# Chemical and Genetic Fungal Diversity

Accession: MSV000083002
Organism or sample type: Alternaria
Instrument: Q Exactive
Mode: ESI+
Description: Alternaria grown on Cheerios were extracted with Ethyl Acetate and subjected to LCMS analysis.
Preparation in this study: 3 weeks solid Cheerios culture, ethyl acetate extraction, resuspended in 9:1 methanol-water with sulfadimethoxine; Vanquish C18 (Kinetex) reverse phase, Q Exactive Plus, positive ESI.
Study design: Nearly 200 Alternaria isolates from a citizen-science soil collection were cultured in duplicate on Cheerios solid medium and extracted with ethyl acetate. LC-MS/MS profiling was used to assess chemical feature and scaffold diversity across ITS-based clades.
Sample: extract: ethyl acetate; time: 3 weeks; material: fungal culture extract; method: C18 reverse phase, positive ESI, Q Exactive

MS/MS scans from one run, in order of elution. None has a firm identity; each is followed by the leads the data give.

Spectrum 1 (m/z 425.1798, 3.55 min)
{69.033, 0.067} = C4H5O+
{85.028, 0.449} = C4H5O2+
{97.028, 0.087} = C5H5O2+
{127.039, 0.107} = C6H7O3+
{179.070, 0.173} = C10H11O3+
{189.054, 0.074} = C11H9O3+
{193.049, 0.049} = C10H9O4+
{193.086, 0.056} = C11H13O3+
{203.070, 0.103} = C12H11O3+
{205.086, 0.087} = C12H13O3+
{207.065, 0.078} = C11H11O4+
{227.106, 0.091} = C15H15O2+ (C6H14O7 lost)
{235.132, 0.170} = C14H19O3+ (C7H10O6 lost)
{245.117, 0.203} = C15H17O3+ (C6H12O6 lost)
{251.930, 0.050}
{261.111, 0.051} = C15H17O4+ (C6H12O5 lost)
{263.127, 1.000} = C15H19O4+ (C6H10O5 lost)
{264.131, 0.108}
Call: Likely formula C21H28O9 ([M+H]+, ion C21H29O9+).

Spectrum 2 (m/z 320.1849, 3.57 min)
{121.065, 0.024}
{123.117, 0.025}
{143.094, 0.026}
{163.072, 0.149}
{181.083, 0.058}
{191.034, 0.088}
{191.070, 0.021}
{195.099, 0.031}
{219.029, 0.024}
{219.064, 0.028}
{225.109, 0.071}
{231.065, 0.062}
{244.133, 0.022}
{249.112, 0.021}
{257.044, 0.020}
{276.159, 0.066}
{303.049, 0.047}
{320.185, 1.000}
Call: Small ions: 123.117 C9H15+, 121.065 C8H9O+.

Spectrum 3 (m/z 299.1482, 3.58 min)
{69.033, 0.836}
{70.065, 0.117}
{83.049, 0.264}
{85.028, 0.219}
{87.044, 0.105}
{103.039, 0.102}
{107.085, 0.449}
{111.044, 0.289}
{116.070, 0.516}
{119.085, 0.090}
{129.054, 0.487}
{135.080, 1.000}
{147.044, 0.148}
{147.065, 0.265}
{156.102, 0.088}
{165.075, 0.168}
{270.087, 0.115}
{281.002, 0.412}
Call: Small ions: 156.102 C8H14NO2+, 135.080 C9H11O+, 129.054 C6H9O3+, 119.085 C9H11+, 116.070 C5H10NO2+, 111.044 C6H7O2+, 107.085 C8H11+, 103.039 C4H7O3+, 87.044 C4H7O2+, 85.028 C4H5O2+, 83.049 C5H7O+, 70.065 C4H8N+, 69.033 C4H5O+.

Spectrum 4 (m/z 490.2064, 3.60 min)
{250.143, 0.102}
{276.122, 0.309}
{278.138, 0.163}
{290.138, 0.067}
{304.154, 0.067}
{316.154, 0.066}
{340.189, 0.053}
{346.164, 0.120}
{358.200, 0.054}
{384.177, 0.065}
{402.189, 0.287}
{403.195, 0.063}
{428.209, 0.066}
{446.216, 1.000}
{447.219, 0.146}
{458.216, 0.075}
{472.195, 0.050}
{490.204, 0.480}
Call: Tentative formulas, best first: C25H32NO9+ 0.88. Under C25H32NO9+: peaks explained: 472.195 C25H30NO8+, 446.216 C24H32NO7+, 402.189 C22H28NO6+, 358.200 C21H28NO4+, 346.164 C19H24NO5+, 340.189 C21H26NO3+, 316.154 C18H22NO4+, 304.154 C17H22NO4+, 290.138 C16H20NO4+, 278.138 C15H20NO4+, 276.122 C15H18NO4+, 250.143 C14H20NO3+. Losses from the precursor: CO2 to 446.216.

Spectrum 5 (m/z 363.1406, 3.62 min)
{83.049, 0.027} = C5H7O+
{155.068, 0.182} = C6H12NaO3+
{163.072, 0.252} = C8H12NaO2+
{177.088, 0.132} = C9H14NaO2+ (C8H10O5 lost)
{207.098, 0.177} = C10H16NaO3+ (C7H8O4 lost)
{225.109, 0.039} = C10H18NaO4+ (C7H6O3 lost)
{239.124, 0.062} = C11H20NaO4+ (C6H4O3 lost)
{241.044, 0.096}
{255.119, 0.032} = C11H20NaO5+ (C6H4O2 lost)
{265.043, 0.049}
{269.135, 0.037}
{283.054, 0.100}
{301.065, 0.058}
{313.070, 0.071}
{331.081, 0.027}
{345.092, 0.039}
{345.130, 0.066} = C17H22NaO6+ (H2O lost)
{363.141, 1.000} = precursor
Call: Likely formula C17H24O7 ([M+Na]+, ion C17H24NaO7+).

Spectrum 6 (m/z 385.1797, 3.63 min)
{59.049, 0.030}
{69.070, 0.026}
{101.096, 0.043} = C6H13O+
{261.107, 0.856}
{262.110, 0.053}
{263.122, 0.027}
{293.133, 0.066} = C10H18N6NaO3+ (C3H8O3 lost)
{323.143, 0.210} = C11H20N6NaO4+ (C2H6O2 lost)
{337.159, 1.000} = C12H22N6NaO4+ (CH4O2 lost)
{338.161, 0.089}
{341.039, 0.025}
{385.175, 0.029} = precursor
Call: Best ion formula, uncertain: C13H26N6NaO6+.
Possible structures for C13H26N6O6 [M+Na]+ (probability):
- COCN(COC)c1nc(N(CO)CO)nc(N(COC)COC)n1 0.32
- COCN(CO)c1nc(N(CO)COC)nc(N(COC)COC)n1 0.12
- other 0.56

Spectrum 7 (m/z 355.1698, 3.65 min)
{83.049, 0.031}
{185.054, 0.025}
{199.015, 0.034}
{217.081, 0.092} = C8H13N2O5+ (C4H11N4Na lost)
{227.010, 0.042}
{249.107, 0.085} = C8H14N6NaO2+ (C4H10O3 lost)
{252.989, 0.030}
{261.107, 0.038}
{263.122, 0.051} = C9H16N6NaO2+ (C3H8O3 lost)
{271.000, 0.039}
{279.119, 0.030}
{293.133, 1.000} = C10H18N6NaO3+ (C2H6O2 lost)
{294.135, 0.064}
{311.068, 0.040}
{319.081, 0.071}
{325.159, 0.088} = C11H22N6NaO4+ (CH2O lost)
{337.047, 0.034}
{355.171, 0.318} = precursor
Call: Best ion formula, uncertain: C12H24N6NaO5+.
Possible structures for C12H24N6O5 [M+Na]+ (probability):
- COCN(COC)c1nc(NCO)nc(N(COC)COC)n1 0.20
- COCNc1nc(N(CO)COC)nc(N(COC)COC)n1 0.15
- other 0.65

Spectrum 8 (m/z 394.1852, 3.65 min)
{57.034, 0.029} = C3H5O+
{73.028, 0.028} = C3H5O2+
{85.028, 0.037} = C4H5O2+
{115.039, 0.031} = C5H7O3+
{133.049, 0.043} = C5H9O4+
{163.072, 0.025}
{179.070, 0.029} = C10H11O3+
{203.070, 0.025} = C12H11O3+ (C8H17NO4 lost)
{205.146, 0.066} = C13H19NO+•
{237.136, 0.401} = C13H19NO3+•
{238.139, 0.033}
{245.119, 0.022}
{261.112, 0.029} = C15H17O4+ (C5H11NO3 lost)
{263.127, 0.104} = C15H19O4+ (C5H9NO3 lost)
{278.094, 0.025}
{287.127, 0.037} = C17H19O4+ (C3H9NO3 lost)
{334.164, 0.143} = C18H24NO5+ (C2H4O2 lost)
{394.185, 1.000} = precursor
Call: Best ion formula, uncertain: C20H28NO7+.

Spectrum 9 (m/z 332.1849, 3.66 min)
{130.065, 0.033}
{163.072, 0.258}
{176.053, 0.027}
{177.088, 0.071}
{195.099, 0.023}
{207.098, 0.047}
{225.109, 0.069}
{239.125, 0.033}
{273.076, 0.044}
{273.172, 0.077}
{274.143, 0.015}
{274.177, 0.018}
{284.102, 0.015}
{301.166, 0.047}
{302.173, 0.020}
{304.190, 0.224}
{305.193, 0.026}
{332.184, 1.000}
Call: Best ion formula, uncertain: C19H26NO4+.

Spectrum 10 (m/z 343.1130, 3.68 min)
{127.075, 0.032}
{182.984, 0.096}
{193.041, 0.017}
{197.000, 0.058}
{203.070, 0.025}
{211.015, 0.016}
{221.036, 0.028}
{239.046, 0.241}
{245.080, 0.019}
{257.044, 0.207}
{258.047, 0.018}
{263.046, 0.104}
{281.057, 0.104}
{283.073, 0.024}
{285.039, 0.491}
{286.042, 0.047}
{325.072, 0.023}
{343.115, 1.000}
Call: Best ion formula, uncertain: C17H20NaO6+. This ion alone may not settle the call.

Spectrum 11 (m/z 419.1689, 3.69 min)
{71.049, 0.031}
{189.054, 0.026}
{225.054, 0.033}
{227.070, 0.089} = C14H11O3+ (C8H16O5 lost)
{231.065, 0.194} = C13H11O4+ (C9H16O4 lost)
{243.064, 0.035}
{245.080, 0.044} = C14H13O4+ (C8H14O4 lost)
{253.049, 0.180}
{259.096, 0.051} = C15H15O4+ (C7H12O4 lost)
{260.164, 0.066}
{269.080, 0.026}
{271.059, 0.103} = C15H11O5+ (C7H16O3 lost)
{285.111, 0.072} = C17H17O4+ (C5H10O4 lost)
{301.106, 0.033}
{303.122, 0.047} = C17H19O5+ (C5H8O3 lost)
{319.116, 1.000} = C17H19O6+ (C5H8O2 lost)
{320.120, 0.124}
{419.169, 0.198} = precursor
Call: Likely formula C22H26O8 ([M+H]+, ion C22H27O8+).

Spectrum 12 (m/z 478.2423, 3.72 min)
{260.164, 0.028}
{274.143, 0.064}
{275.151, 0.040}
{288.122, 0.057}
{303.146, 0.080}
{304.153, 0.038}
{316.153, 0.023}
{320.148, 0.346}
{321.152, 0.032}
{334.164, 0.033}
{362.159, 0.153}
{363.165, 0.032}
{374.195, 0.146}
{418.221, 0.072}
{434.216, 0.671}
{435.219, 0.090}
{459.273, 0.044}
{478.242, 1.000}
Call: Tentative formulas, best first: C25H36NO8+ 0.60. Under C25H36NO8+: fragments: 434.216 C23H32NO7+, 418.221 C23H32NO6+, 374.195 C21H28NO5+, 362.159 C19H24NO6+, 334.164 C18H24NO5+, 320.148 C17H22NO5+, 304.153 C17H22NO4+, 288.122 C16H18NO4+, 274.143 C16H20NO3+, 260.164 C16H22NO2+. Losses from the precursor: C2H4O2 to 418.221.

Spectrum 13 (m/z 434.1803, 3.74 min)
{292.153, 0.128} = C16H22NO4+ (C6H6O4 lost)
{298.143, 0.283} = C18H20NO3+ (C4H8O5 lost)
{314.175, 0.133} = C19H24NO3+ (C3H4O5 lost)
{320.149, 0.102} = C17H22NO5+ (C5H6O3 lost)
{330.170, 0.447} = C19H24NO4+ (C3H4O4 lost)
{330.206, 0.131}
{331.025, 0.189}
{332.149, 0.314} = C18H22NO5+ (C4H6O3 lost)
{346.165, 0.124} = C19H24NO5+ (C3H4O3 lost)
{358.164, 0.125} = C20H24NO5+ (C2H4O3 lost)
{358.202, 0.216}
{362.195, 0.869} = C20H28NO5+ (C2O3 lost)
{363.199, 0.121}
{374.158, 0.649} = C20H24NO6+ (C2H4O2 lost)
{375.161, 0.100}
{390.227, 1.000}
{402.154, 0.286} = C21H24NO7+ (CH4O lost)
{434.176, 0.248} = precursor
Call: Likely formula C22H27NO8 ([M+H]+, ion C22H28NO8+). This scan alone may not settle the call.

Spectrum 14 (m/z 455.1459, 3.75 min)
{179.025, 0.438} = C11H8K+
{180.033, 0.072}
{237.030, 0.070} = C13H10KO2+
{249.031, 0.073} = C14H10KO2+
{293.021, 0.114} = C15H10KO4+ (C8H18O3 lost)
{304.153, 0.122}
{313.106, 0.077} = C18H17O5+ (C5H11KO2 lost)
{321.088, 0.550} = C18H18KO3+ (C5H10O4 lost)
{322.091, 0.062}
{349.083, 0.523} = C19H18KO4+ (C4H10O3 lost)
{350.086, 0.055}
{391.131, 0.056} = C22H24KO4+ (CH2O2 + H2O lost)
{401.114, 0.127} = C23H22KO4+ (3 H2O lost)
{409.140, 1.000} = C22H26KO5+ (CH2O2 lost)
{410.142, 0.135}
{419.124, 0.177} = C23H24KO5+ (2 H2O lost)
{437.135, 0.569} = C23H26KO6+ (H2O lost)
{438.138, 0.071}
Call: Best ion formula, uncertain: C23H28KO7+. This ion alone may not settle the call.

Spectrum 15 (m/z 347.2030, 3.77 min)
{163.072, 1.000} = C6H7N6+ (C7H20O5 lost)
{164.077, 0.031}
{177.088, 0.134} = C7H9N6+ (C6H18O5 lost)
{207.098, 0.092}
{209.114, 0.102}
{239.125, 0.558}
{240.127, 0.042}
{315.177, 0.038}
Call: [M+H]+ of C13H26N6O5; best candidate, uncertain: COCNc1nc(N(COC)COC)nc(N(COC)COC)n1. Likely class: Triazines.
Possible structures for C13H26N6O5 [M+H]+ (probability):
- COCNc1nc(N(COC)COC)nc(N(COC)COC)n1 0.69
- other 0.31

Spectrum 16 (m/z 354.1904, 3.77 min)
{59.049, 0.611} = C3H7O+
{69.070, 0.500} = C5H9+
{71.085, 0.079} = C5H11+
{83.049, 0.061} = C5H7O+
{101.096, 0.972} = C6H13O+
{163.039, 0.066} = C9H7O3+ (C9H21NO3 lost)
{217.083, 0.050}
{222.076, 0.477} = C11H12NO4+ (C7H16O2 lost)
{227.010, 0.055}
{233.116, 0.094} = C14H17O3+ (C4H11NO3 lost)
{252.989, 0.057}
{254.102, 0.162} = C12H16NO5+ (C6H12O lost)
{259.096, 0.071} = C15H15O4+ (C3H13NO2 lost)
{271.000, 0.052}
{293.133, 0.502}
{311.068, 0.062}
{337.047, 0.057}
{354.191, 1.000} = precursor
Call: Best ion formula, uncertain: C18H28NO6+. This scan alone may not settle the call.

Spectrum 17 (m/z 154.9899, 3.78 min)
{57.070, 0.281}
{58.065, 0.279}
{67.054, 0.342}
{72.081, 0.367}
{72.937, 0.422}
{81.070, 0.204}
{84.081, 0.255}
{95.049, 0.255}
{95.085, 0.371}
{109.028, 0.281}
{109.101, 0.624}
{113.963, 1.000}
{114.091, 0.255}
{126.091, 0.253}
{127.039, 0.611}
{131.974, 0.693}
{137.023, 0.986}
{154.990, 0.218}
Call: Probably not a sample metabolite as such: iron adduct ion, FeC4H7N2O+.

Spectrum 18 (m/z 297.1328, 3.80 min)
{81.070, 0.104} = C6H9+
{137.060, 0.112} = C8H9O2+ (C7H12O4 lost)
{163.075, 0.136} = C10H11O2+ (C5H10O4 lost)
{165.054, 0.348} = C9H9O3+ (C6H12O3 lost)
{175.075, 0.555} = C11H11O2+ (C4H10O4 lost)
{181.049, 0.240} = C9H9O4+ (C6H12O2 lost)
{189.091, 0.137} = C12H13O2+ (C3H8O4 lost)
{191.070, 0.155} = C11H11O3+ (C4H10O3 lost)
{193.049, 0.615} = C10H9O4+ (C5H12O2 lost)
{215.106, 0.127} = C14H15O2+ (CH6O4 lost)
{217.122, 0.552} = C14H17O2+ (CH4O4 lost)
{225.091, 0.100} = C15H13O2+ (H8O4 lost)
{237.075, 0.151} = C12H13O5+ (C3H8O lost)
{243.101, 0.305} = C15H15O3+ (3 H2O lost)
{261.112, 0.404} = C15H17O4+ (2 H2O lost)
{279.005, 1.000}
{279.122, 0.216} = C15H19O5+ (H2O lost)
{280.008, 0.101}
Call: Best ion formula, uncertain: C15H21O6+.

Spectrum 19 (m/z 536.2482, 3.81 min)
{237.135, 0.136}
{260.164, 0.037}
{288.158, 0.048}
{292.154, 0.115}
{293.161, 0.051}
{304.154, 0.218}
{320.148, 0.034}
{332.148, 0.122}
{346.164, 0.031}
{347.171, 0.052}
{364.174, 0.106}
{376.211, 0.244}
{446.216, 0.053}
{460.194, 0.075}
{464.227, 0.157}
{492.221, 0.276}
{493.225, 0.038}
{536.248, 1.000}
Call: Tentative formulas, best first: C27H38NO10+ 0.89. Under C27H38NO10+: fragment formulas: 492.221 C25H34NO9+, 464.227 C24H34NO8+, 460.194 C24H30NO8+, 446.216 C24H32NO7+, 376.211 C21H30NO5+, 364.174 C19H26NO6+, 346.164 C19H24NO5+, 332.148 C18H22NO5+, 320.148 C17H22NO5+, 304.154 C17H22NO4+, 292.154 C16H22NO4+, 288.158 C17H22NO3+, 260.164 C16H22NO2+.

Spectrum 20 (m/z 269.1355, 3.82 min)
{163.072, 0.936} = C8H12NaO2+ (C4H10O3 lost)
{164.077, 0.031}
{177.088, 1.000} = C9H14NaO2+ (C3H8O3 lost)
{178.092, 0.041}
{207.098, 0.198} = C10H16NaO3+ (C2H6O2 lost)
Call: Best ion formula, uncertain: C12H22NaO5+. This ion alone may not settle the call.

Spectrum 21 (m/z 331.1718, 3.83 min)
{163.072, 1.000} = C6H7N6+ (C6H16O5 lost)
{164.077, 0.026}
{177.088, 0.507} = C7H9N6+ (C5H14O5 lost)
{207.098, 0.318}
{225.109, 0.106} = C8H13N6O2+ (C4H10O3 lost)
{239.125, 0.058} = C9H15N6O2+ (C3H8O3 lost)
{269.135, 0.045} = C10H17N6O3+ (C2H6O2 lost)
{313.070, 0.033}
Call: Best ion formula, uncertain: C12H23N6O5+.
Possible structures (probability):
- COCN(COC)c1nc(NC=O)nc(N(COC)COC)n1 as [M+H]+ 0.08
- COCN(CO)c1nc(N(CO)COC)nc(N(CO)COC)n1 as [M+H-H2O]+ 0.06
- COCN(CO)c1nc(N(CO)CO)nc(N(COC)COC)n1 as [M+H-H2O]+ 0.03
- other 0.83

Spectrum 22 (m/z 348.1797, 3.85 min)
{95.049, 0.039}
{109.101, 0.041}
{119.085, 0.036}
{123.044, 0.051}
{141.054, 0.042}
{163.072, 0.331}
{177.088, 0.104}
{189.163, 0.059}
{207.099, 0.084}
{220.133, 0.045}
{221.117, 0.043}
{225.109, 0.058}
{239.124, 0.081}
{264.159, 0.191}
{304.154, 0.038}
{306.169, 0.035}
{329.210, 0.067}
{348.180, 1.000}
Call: Best ion formula, uncertain: C19H26NO5+. This scan alone may not settle the call.

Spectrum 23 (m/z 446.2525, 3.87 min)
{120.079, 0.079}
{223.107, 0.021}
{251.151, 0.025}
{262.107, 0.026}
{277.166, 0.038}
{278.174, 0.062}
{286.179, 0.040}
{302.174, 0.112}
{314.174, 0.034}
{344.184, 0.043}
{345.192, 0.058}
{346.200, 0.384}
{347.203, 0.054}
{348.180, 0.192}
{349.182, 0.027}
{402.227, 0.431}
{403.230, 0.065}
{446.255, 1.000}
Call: Tentative formulas, best first: C25H36NO6+ 0.51. Under C25H36NO6+: fragment formulas: 402.227 C23H32NO5+, 348.180 C19H26NO5+, 346.200 C20H28NO4+, 344.184 C20H26NO4+, 314.174 C19H24NO3+, 302.174 C18H24NO3+, 286.179 C18H24NO2+, 278.174 C16H24NO3+, 262.107 C14H16NO4+.

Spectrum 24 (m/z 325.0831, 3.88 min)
{62.061, 0.086}
{185.000, 0.163} = C8H6ClO3+ (C8H12O2 lost)
{189.054, 0.081} = C11H9O3+ (C5H9ClO2 lost)
{197.000, 0.176} = C9H6ClO3+ (C7H12O2 lost)
{209.000, 0.077} = C10H6ClO3+ (C6H12O2 lost)
{235.051, 0.069} = C13H12ClO2+ (C3H6O3 lost)
{237.031, 0.059} = C12H10ClO3+ (C4H8O2 lost)
{245.080, 0.131} = C14H13O4+ (C2H5ClO lost)
{263.046, 1.000} = C14H12ClO3+ (C2H6O2 lost)
{264.050, 0.075}
{265.062, 0.057} = C14H14ClO3+ (C2H4O2 lost)
{281.057, 0.080} = C14H14ClO4+ (C2H4O lost)
{282.065, 0.126} = C14H15ClO4+•
{283.072, 0.085} = C14H16ClO4+ (C2H2O lost)
{289.107, 0.114} = C16H17O5+ (HCl lost)
{307.072, 0.981} = C16H16ClO4+ (H2O lost)
{308.075, 0.089}
{325.082, 0.413} = precursor
Call: Best ion formula, uncertain: C16H18ClO5+.

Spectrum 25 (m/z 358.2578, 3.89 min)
{62.060, 0.050} = C2H8NO+
{81.070, 0.054} = C6H9+
{84.081, 0.030}
{101.023, 0.047} = C4H5O3+
{102.091, 1.000} = C5H12NO+
{103.094, 0.032}
{123.117, 0.172} = C9H15+
{128.107, 0.042} = C7H14NO+
{144.080, 0.029}
{177.088, 0.150}
{184.169, 0.025}
{207.099, 0.080}
{315.025, 0.036}
{358.258, 0.502} = precursor
Call: Best ion formula, uncertain: C19H36NO5+.
Possible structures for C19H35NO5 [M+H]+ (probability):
- CCCCOC(=O)CCC(=O)OC1CC(C)(C)N(CCO)C(C)(C)C1 (in silico) 0.12
- other 0.88
